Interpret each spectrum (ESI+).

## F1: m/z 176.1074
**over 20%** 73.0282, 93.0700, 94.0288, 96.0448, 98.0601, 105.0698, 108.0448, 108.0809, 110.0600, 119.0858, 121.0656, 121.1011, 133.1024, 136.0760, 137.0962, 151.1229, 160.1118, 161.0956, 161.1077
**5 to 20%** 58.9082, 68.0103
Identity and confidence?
Best ion formula, uncertain: C11H14NO+. tR 211 s.
Assigned peaks: 93.0700: C7H9+ loss of C4H5NO | 94.0288: C5H4NO+ loss of C6H10 | 96.0448: C5H6NO+ loss of C6H8 | 98.0601: C5H8NO+ loss of C6H6 | 105.0698: C8H9+ loss of C3H5NO | 108.0448: C6H6NO+ loss of C5H8 | 108.0809: C7H10N+ loss of C4H4O | 110.0600: C6H8NO+ loss of C5H6 | 119.0858: C9H11+ loss of C2H3NO | 121.0656: C8H9O+ loss of C3H5N | 121.1011: C9H13+ loss of C2HNO | 133.1024: C10H13+ loss of HNCO | 136.0760: C8H10NO+ loss of C3H4 | 137.0962: C9H13O+ loss of C2HN

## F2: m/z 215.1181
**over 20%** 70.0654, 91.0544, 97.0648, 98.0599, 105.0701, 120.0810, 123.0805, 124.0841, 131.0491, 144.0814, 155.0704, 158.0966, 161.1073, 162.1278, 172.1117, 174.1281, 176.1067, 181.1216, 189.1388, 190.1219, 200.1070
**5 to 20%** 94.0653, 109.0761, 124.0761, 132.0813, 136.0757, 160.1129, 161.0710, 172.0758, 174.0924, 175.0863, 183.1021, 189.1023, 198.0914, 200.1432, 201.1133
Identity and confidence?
Ion C13H15N2O+, likely [M+H]+ of C13H14N2O; structure open. tR 212 s.
Assigned peaks: 70.0654: C4H8N+ loss of C9H7NO | 91.0544: C7H7+ loss of C6H8N2O | 94.0653: C6H8N+ loss of C7H7NO | 97.0648: C6H9O+ loss of C7H6N2 | 98.0599: C5H8NO+ loss of C8H7N | 105.0701: C8H9+ loss of C5H6N2O | 109.0761: C6H9N2+ loss of C7H6O | 120.0810: C8H10N+ loss of C5H5NO | 123.0805: C8H11O+ loss of C5H4N2 | 124.0761: C7H10NO+ loss of C6H5N | 131.0491: C9H7O+ loss of C4H8N2 | 132.0813: C9H10N+ loss of C4H5NO | 136.0757: C8H10NO+ loss of C5H5N | 144.0814: C10H10N+ loss of C3H5NO | 158.0966: C11H12N+ loss of C2H3NO | 160.1129: C11H14N+ loss of C2HNO | 161.0710: C9H9N2O+ loss of C4H6 | 161.1073: C10H13N2+ loss of C3H2O | 172.0758: C11H10NO+ loss of C2H5N | 172.1117: C12H14N+ loss of HNCO | 174.0924: C11H12NO+ loss of C2H3N | 175.0863: C10H11N2O+ loss of C3H4 | 176.1067: C11H14NO+ loss of C2HN | 189.1023: C11H13N2O+ loss of C2H2 | 198.0914: C13H12NO+ loss of NH3

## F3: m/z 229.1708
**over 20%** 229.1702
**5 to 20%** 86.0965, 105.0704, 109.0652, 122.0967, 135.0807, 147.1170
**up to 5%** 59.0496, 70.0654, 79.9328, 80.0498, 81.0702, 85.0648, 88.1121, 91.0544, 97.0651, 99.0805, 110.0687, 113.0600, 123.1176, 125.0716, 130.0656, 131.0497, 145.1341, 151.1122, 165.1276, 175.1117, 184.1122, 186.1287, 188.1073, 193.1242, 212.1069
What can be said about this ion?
Precursor loses C2H7N to 184.1122. Low-mass fragments fit 147.1170 C11H15+, 130.0656 C9H8N+, 123.1176 C9H15+, 122.0967 C8H12N+, 105.0704 C8H9+, 91.0544 C7H7+, 81.0702 C6H9+, 80.0498 C5H6N+, 70.0654 C4H8N+. Commonly read as 130.0656 (indole methylene), 91.0544 (benzyl or tropylium), though other structures fit. No confident formula. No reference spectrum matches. tR 213 s.

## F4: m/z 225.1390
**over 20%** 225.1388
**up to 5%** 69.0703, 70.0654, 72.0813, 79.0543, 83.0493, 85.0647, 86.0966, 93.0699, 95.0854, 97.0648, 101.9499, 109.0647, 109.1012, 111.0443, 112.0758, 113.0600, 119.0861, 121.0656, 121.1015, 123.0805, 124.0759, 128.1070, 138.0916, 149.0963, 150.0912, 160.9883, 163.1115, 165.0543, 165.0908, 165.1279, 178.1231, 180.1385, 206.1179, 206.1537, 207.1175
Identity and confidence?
Low-mass fragments fit 121.1015 C9H13+, 119.0861 C9H11+, 109.1012 C8H13+, 95.0854 C7H11+, 93.0699 C7H9+, 86.0966 C5H12N+, 79.0543 C6H7+, 72.0813 C4H10N+, 69.0703 C5H9+. Commonly read as 86.0966 (leucine or isoleucine immonium), though other structures fit. No confident formula. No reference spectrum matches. tR 214 s.

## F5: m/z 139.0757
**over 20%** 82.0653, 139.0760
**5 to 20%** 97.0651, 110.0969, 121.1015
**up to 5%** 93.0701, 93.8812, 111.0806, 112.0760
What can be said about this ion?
Ion C8H11O2+, likely [M+H]+ of C8H10O2; structure open. tR 215 s.

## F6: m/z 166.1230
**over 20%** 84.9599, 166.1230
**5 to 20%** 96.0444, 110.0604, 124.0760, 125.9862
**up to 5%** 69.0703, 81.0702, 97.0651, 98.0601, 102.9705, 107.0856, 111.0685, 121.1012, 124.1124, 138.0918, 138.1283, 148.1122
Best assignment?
Best ion formula, uncertain: C10H16NO+. tR 217 s.

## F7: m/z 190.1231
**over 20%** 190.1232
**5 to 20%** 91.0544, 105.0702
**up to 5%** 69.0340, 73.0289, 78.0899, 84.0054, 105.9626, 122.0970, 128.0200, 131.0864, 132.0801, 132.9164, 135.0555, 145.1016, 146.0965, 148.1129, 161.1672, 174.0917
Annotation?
Best ion formula, uncertain: C12H16NO+. tR 218 s.
Assigned peaks: 69.0340: C4H5O+ loss of C8H11N | 91.0544: C7H7+ loss of C5H9NO | 105.0702: C8H9+ loss of C4H7NO | 122.0970: C8H12N+ loss of C4H4O | 131.0864: C10H11+ loss of C2H5NO | 145.1016: C11H13+ loss of CH3NO | 146.0965: C10H12N+ loss of C2H4O | 148.1129: C10H14N+ loss of C2H2O | 174.0917: C11H12NO+ loss of CH4 | 190.1232: C12H16NO+ (precursor)

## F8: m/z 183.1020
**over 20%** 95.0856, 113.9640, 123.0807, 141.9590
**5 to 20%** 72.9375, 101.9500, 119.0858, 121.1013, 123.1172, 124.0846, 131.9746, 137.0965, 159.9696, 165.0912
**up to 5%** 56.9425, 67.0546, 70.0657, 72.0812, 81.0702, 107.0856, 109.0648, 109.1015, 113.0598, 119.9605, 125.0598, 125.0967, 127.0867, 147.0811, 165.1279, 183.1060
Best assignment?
Ion C10H15O3+, likely [M+H]+ of C10H14O3; structure open. tR 219 s.
Assigned peaks: 95.0856: C7H11+ loss of C3H4O3 | 107.0856: C8H11+ loss of C2H4O3 | 109.1015: C8H13+ loss of C2H2O3 | 119.0858: C9H11+ loss of CH2O2 + H2O | 121.1013: C9H13+ loss of CH2O3 | 123.0807: C8H11O+ loss of C2H4O2 | 137.0965: C9H13O+ loss of CH2O2 | 165.0912: C10H13O2+ loss of H2O

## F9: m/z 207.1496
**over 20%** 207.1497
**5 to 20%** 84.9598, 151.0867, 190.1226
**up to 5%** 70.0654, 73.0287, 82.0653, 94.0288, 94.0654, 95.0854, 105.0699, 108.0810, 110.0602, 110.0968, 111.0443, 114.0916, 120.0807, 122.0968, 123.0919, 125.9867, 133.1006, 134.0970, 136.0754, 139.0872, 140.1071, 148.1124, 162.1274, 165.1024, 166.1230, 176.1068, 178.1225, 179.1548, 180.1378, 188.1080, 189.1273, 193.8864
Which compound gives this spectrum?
Best ion formula, uncertain: C12H19N2O+. tR 221 s.
Assigned peaks: 70.0654: C4H8N+ loss of C8H11NO | 82.0653: C5H8N+ loss of C7H11NO | 94.0288: C5H4NO+ loss of C7H15N | 94.0654: C6H8N+ loss of C6H11NO | 95.0854: C7H11+ loss of C5H8N2O | 105.0699: C8H9+ loss of C4H10N2O | 108.0810: C7H10N+ loss of C5H9NO | 110.0602: C6H8NO+ loss of C6H11N | 110.0968: C7H12N+ loss of C5H7NO | 114.0916: C6H12NO+ loss of C6H7N | 120.0807: C8H10N+ loss of C4H9NO | 122.0968: C8H12N+ loss of C4H7NO | 123.0919: C7H11N2+ loss of C5H8O | 133.1006: C10H13+ loss of C2H6N2O | 134.0970: C9H12N+ loss of C3H7NO | 136.0754: C8H10NO+ loss of C4H9N | 139.0872: C7H11N2O+ loss of C5H8 | 140.1071: C8H14NO+ loss of C4H5N | 148.1124: C10H14N+ loss of C2H5NO | 151.0867: C8H11N2O+ loss of C4H8 | 162.1274: C11H16N+ loss of CH3NO | 165.1024: C9H13N2O+ loss of C3H6 | 166.1230: C10H16NO+ loss of C2H3N | 176.1068: C11H14NO+ loss of CH5N | 178.1225: C11H16NO+ loss of CH3N | 179.1548: C11H19N2+ loss of CO | 180.1378: C11H18NO+ loss of HCN | 190.1226: C12H16NO+ loss of NH3 | 207.1497: C12H19N2O+ (precursor)

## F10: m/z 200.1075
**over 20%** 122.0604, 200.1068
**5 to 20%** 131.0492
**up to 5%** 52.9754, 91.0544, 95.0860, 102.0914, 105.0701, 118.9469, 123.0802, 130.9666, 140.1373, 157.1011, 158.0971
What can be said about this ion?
Best ion formula, uncertain: C13H14NO+. tR 222 s.
Assigned peaks: 91.0544: C7H7+ loss of C6H7NO | 95.0860: C7H11+ loss of C6H3NO | 105.0701: C8H9+ loss of C5H5NO | 122.0604: C7H8NO+ loss of C6H6 | 123.0802: C8H11O+ loss of C5H3N | 131.0492: C9H7O+ loss of C4H7N | 157.1011: C12H13+ loss of HNCO | 158.0971: C11H12N+ loss of C2H2O | 200.1068: C13H14NO+ (precursor)

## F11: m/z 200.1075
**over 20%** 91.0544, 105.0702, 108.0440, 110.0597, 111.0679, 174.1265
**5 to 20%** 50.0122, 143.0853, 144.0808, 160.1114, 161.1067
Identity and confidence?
Best ion formula, uncertain: C13H14NO+. tR 222 s.
Assigned peaks: 91.0544: C7H7+ loss of C6H7NO | 105.0702: C8H9+ loss of C5H5NO | 108.0440: C6H6NO+ loss of C7H8 | 110.0597: C6H8NO+ loss of C7H6 | 143.0853: C11H11+ loss of C2H3NO | 144.0808: C10H10N+ loss of C3H4O

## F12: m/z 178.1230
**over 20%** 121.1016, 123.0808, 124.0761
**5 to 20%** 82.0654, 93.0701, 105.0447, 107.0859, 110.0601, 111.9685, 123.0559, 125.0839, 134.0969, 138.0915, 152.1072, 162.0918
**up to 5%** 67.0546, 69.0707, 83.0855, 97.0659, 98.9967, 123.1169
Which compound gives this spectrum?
Ion C11H16NO+, likely [M+H]+ of C11H15NO; structure open. tR 222 s.
Assigned peaks: 67.0546: C5H7+ loss of C6H9NO | 82.0654: C5H8N+ loss of C6H8O | 83.0855: C6H11+ loss of C5H5NO | 93.0701: C7H9+ loss of C4H7NO | 97.0659: C6H9O+ loss of C5H7N | 107.0859: C8H11+ loss of C3H5NO | 110.0601: C6H8NO+ loss of C5H8 | 121.1016: C9H13+ loss of C2H3NO | 123.0808: C8H11O+ loss of C3H5N | 123.1169: C9H15+ loss of C2HNO | 124.0761: C7H10NO+ loss of C4H6 | 134.0969: C9H12N+ loss of C2H4O | 138.0915: C8H12NO+ loss of C3H4 | 152.1072: C9H14NO+ loss of C2H2 | 162.0918: C10H12NO+ loss of CH4

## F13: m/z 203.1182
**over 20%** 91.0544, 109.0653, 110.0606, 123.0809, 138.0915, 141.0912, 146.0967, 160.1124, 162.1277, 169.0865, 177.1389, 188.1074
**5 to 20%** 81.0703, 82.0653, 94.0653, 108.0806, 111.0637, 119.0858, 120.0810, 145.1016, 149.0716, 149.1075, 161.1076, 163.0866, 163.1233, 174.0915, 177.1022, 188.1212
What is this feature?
Ion C12H15N2O+, likely [M+H]+ of C12H14N2O; structure open. A better scan would help confirm this. tR 223 s.
Assigned peaks: 81.0703: C6H9+ loss of C6H6N2O | 82.0653: C5H8N+ loss of C7H7NO | 91.0544: C7H7+ loss of C5H8N2O | 94.0653: C6H8N+ loss of C6H7NO | 108.0806: C7H10N+ loss of C5H5NO | 109.0653: C7H9O+ loss of C5H6N2 | 110.0606: C6H8NO+ loss of C6H7N | 119.0858: C9H11+ loss of C3H4N2O | 120.0810: C8H10N+ loss of C4H5NO | 123.0809: C8H11O+ loss of C4H4N2 | 138.0915: C8H12NO+ loss of C4H3N | 145.1016: C11H13+ loss of CH2N2O | 146.0967: C10H12N+ loss of C2H3NO | 149.0716: C8H9N2O+ loss of C4H6 | 149.1075: C9H13N2+ loss of C3H2O | 160.1124: C11H14N+ loss of HNCO | 161.1076: C10H13N2+ loss of C2H2O | 163.0866: C9H11N2O+ loss of C3H4 | 174.0915: C11H12NO+ loss of CH3N | 177.1022: C10H13N2O+ loss of C2H2

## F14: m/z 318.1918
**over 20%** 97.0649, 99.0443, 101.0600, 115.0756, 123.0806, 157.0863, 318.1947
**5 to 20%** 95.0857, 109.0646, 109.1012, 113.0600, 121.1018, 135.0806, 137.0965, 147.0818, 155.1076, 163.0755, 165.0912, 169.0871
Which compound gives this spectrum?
Ion C15H28NO6+, likely [M+NH4]+ of C15H24O6; structure open. tR 226 s.
Assigned peaks: 95.0857: C7H11+ | 97.0649: C6H9O+ | 99.0443: C5H7O2+ | 101.0600: C5H9O2+ | 109.0646: C7H9O+ | 109.1012: C8H13+ | 113.0600: C6H9O2+ | 115.0756: C6H11O2+ | 121.1018: C9H13+ loss of C6H15NO6 | 123.0806: C8H11O+ loss of C7H17NO5 | 135.0806: C9H11O+ loss of C6H17NO5 | 137.0965: C9H13O+ loss of C6H15NO5 | 155.1076: C9H15O2+ loss of C6H13NO4 | 157.0863: C8H13O3+ loss of C7H15NO3 | 163.0755: C10H11O2+ loss of C5H17NO4 | 165.0912: C10H13O2+ loss of C5H15NO4 | 169.0871: C9H13O3+ loss of C6H15NO3 | 318.1947: C15H28NO6+ (precursor)
Chance of each structure for C15H24O6 [M+NH4]+: CC=COC1C(C2COC(C)(C)O2)OC2OC(C)(C)OC21 0.11 | not listed 0.89

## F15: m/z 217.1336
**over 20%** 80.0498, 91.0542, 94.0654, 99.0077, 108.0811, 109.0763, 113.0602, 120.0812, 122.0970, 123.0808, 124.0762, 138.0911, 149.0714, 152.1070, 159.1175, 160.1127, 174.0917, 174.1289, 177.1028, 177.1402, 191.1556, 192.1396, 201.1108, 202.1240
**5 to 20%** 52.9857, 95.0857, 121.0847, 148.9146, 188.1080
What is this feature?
Ion C13H17N2O+, likely [M+H]+ of C13H16N2O; structure open. tR 227 s.
Assigned peaks: 80.0498: C5H6N+ loss of C8H11NO | 91.0542: C7H7+ loss of C6H10N2O | 94.0654: C6H8N+ loss of C7H9NO | 95.0857: C7H11+ loss of C6H6N2O | 108.0811: C7H10N+ loss of C6H7NO | 109.0763: C6H9N2+ loss of C7H8O | 120.0812: C8H10N+ loss of C5H7NO | 122.0970: C8H12N+ loss of C5H5NO | 123.0808: C8H11O+ loss of C5H6N2 | 124.0762: C7H10NO+ loss of C6H7N | 138.0911: C8H12NO+ loss of C5H5N | 149.0714: C8H9N2O+ loss of C5H8 | 152.1070: C9H14NO+ loss of C4H3N | 159.1175: C12H15+ loss of CH2N2O | 160.1127: C11H14N+ loss of C2H3NO | 174.0917: C11H12NO+ loss of C2H5N | 174.1289: C12H16N+ loss of HNCO | 177.1028: C10H13N2O+ loss of C3H4 | 188.1080: C12H14NO+ loss of CH3N
Chance of each structure for C13H16N2O [M+H]+: Dianicline, c1cnc2c(c1)OC1CCN3CCC1(C2)C3 0.31 | Proxyfan, c1ccc(COCCCc2cnc[nH]2)cc1 0.06 | 1,5-diazatricyclo[9.4.0.03,8]pentadeca-3,5,13-trien-15-one, O=C1C=CCC2CCC3CC=NC=C3CN12 0.03 | not listed 0.60

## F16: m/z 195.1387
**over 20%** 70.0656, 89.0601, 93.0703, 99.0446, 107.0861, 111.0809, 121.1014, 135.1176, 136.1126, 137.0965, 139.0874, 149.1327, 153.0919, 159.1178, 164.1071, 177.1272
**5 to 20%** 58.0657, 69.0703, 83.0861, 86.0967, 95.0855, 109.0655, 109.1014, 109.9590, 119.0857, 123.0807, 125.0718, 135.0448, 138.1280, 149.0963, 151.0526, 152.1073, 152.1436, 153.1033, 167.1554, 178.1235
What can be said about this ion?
Precursor loses H2O to 177.1272, 2 H2O to 159.1178, CH2O2 to 149.1327, C2H4O2 to 135.1176. Low-mass fragments fit 164.1071 C10H14NO+, 153.0919 C9H13O2+, 152.1073 C9H14NO+, 149.1327 C11H17+, 149.0963 C10H13O+, 139.0874 C7H11N2O+, 138.1280 C9H16N+, 137.0965 C9H13O+, 136.1126 C9H14N+, 135.1176 C10H15+, 123.0807 C8H11O+, 121.1014 C9H13+, 119.0857 C9H11+, 111.0809 C7H11O+, 109.1014 C8H13+, 109.0655 C7H9O+, 107.0861 C8H11+, 99.0446 C5H7O2+, 95.0855 C7H11+, 93.0703 C7H9+, 89.0601 C4H9O2+, 86.0967 C5H12N+, 83.0861 C6H11+, 69.0703 C5H9+, 58.0657 C3H8N+. Commonly read as 89.0601 (polyethylene glycol unit), 86.0967 (leucine or isoleucine immonium), though other structures fit. No confident formula. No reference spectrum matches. tR 228 s.

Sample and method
Organism or sample type: Homo sapiens
Acquired on: Q Exactive
Method: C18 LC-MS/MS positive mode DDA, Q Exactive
Treatment: hydrogen peroxide bleaching
Material: tooth crown (enamel and dentin)
Dataset: phase 3 300 human teeth samples
Keywords: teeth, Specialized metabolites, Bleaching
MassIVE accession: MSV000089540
